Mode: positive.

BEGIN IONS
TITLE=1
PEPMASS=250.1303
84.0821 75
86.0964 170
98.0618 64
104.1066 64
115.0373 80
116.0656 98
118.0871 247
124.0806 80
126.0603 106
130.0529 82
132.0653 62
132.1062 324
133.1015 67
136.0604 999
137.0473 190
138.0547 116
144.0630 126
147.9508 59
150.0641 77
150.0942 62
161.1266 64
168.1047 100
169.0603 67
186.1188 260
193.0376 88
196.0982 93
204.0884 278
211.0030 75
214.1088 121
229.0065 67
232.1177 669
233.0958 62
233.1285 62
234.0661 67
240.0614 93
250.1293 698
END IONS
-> Ion C10H20NO6+, likely [M+H]+ of C10H19NO6; structure open. Eluted at 0.4 min.
Peaks:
  84.0821 C5H10N+
  86.0964 C5H12N+
  98.0618 C5H8NO+
  104.1066 C5H14NO+
  118.0871 C5H12NO2+
  132.0653 C5H10NO3+
  136.0604 C4H10NO4+
  138.0547 C7H8NO2+
  196.0982 C10H14NO3+ (3 H2O lost)
  204.0884 C8H14NO5+ (C2H6O lost)
  214.1088 C10H16NO4+ (2 H2O lost)
  232.1177 C10H18NO5+ (H2O lost)
  250.1293 C10H20NO6+ precursor
Candidates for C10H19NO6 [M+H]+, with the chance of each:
  23% CC(C)C(NCC(=O)C(O)C(O)CO)C(=O)O
  9% O=C(O)C1CCCN1CC(O)C(O)C(O)CO
  4% Conagenin, CC(O)C(C)C(O)C(=O)NC(C)(CO)C(=O)O
  64% none of these

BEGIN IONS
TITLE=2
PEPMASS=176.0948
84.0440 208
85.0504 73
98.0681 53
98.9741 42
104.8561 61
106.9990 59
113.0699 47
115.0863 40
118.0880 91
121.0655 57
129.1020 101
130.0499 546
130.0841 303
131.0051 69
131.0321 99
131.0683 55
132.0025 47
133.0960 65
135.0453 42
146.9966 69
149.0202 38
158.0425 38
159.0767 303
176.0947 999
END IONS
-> By mass alone: 118.0880 C5H12NO2+. Eluted at 0.4 min.

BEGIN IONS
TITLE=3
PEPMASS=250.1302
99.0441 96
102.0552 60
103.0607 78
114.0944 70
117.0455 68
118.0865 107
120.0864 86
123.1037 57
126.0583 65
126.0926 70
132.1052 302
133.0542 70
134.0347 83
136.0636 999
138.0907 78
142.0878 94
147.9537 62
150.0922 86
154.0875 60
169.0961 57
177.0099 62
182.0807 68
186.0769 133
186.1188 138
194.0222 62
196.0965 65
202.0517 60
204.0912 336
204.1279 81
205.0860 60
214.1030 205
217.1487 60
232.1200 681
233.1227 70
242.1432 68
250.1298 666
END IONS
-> Tentative composition C10H20NO6+. This scan alone may not settle the call. Some main peaks are unassigned, so the spectrum may be mixed. Eluted at 0.4 min.

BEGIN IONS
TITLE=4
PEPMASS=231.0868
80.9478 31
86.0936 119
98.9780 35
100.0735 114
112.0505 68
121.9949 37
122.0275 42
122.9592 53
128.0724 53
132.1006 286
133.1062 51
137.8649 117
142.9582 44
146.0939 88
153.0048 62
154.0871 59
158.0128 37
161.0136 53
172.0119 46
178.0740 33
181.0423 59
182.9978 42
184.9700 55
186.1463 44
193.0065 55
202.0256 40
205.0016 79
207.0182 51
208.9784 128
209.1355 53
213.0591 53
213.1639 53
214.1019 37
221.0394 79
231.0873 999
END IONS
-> Tentative composition C8H16NaO6+. Another ion of the same compound would help confirm this. Eluted at 0.4 min.

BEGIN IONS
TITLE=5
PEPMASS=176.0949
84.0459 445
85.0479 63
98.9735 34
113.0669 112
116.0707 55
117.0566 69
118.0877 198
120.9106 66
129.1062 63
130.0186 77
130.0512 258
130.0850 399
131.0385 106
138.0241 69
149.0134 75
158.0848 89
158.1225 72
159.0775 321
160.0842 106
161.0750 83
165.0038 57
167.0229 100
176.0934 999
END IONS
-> Losses from the precursor: H2O to 158.0848. By mass alone: 118.0877 C5H12NO2+, 84.0459 C4H6NO+. Commonly read as 84.0459 (glutamate or glutamine fragment), though other structures fit. Eluted at 0.5 min.

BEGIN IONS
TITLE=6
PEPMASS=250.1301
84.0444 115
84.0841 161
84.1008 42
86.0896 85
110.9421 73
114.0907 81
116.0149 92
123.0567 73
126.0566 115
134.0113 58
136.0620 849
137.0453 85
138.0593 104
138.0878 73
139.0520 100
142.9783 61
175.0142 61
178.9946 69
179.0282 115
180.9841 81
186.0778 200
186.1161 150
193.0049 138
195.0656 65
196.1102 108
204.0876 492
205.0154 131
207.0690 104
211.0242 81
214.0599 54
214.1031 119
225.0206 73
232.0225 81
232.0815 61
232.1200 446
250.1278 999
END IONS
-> Tentative composition C10H20NO6+. This scan alone may not settle the call. Eluted at 0.5 min.
Peaks:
  84.0444 C4H6NO+
  114.0907 C6H12NO+
  126.0566 C6H8NO2+
  136.0620 C4H10NO4+
  137.0453 C4H9O5+
  186.0778 C8H12NO4+ (C2H8O2 lost)
  204.0876 C8H14NO5+ (C2H6O lost)
  232.1200 C10H18NO5+ (H2O lost)
  250.1278 C10H20NO6+ precursor
Candidates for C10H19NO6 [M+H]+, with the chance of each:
  14% Conagenin, CC(O)C(C)C(O)C(=O)NC(C)(CO)C(=O)O
  86% none of these

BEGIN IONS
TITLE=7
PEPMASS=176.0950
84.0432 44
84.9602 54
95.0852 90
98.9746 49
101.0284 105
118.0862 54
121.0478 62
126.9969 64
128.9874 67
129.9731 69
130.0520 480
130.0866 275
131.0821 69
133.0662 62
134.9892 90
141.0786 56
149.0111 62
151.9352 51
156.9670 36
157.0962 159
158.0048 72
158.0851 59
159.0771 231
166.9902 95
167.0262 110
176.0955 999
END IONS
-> Losses from the precursor: H2O to 158.0851, C2H6O to 130.0520. Eluted at 0.5 min.

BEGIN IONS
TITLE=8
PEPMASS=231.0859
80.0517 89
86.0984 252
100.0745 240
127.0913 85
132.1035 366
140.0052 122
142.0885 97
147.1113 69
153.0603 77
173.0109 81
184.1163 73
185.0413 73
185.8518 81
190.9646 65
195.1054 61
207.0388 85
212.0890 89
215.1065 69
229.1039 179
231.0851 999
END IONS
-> Unassigned. Eluted at 0.5 min.

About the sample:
Organism: Mus musculus
Mass spectrometer: maXis
Preparation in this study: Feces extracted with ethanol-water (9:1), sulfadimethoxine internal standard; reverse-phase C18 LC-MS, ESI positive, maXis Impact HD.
Antibiotics: none
Material: feces
Extract: ethanol-water (9:1)
Method: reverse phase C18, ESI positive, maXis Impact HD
Time: 11 months
Health: NASH, obese, no IgM
Strain: C57Bl/6
Treatment: high-fat diet
Project: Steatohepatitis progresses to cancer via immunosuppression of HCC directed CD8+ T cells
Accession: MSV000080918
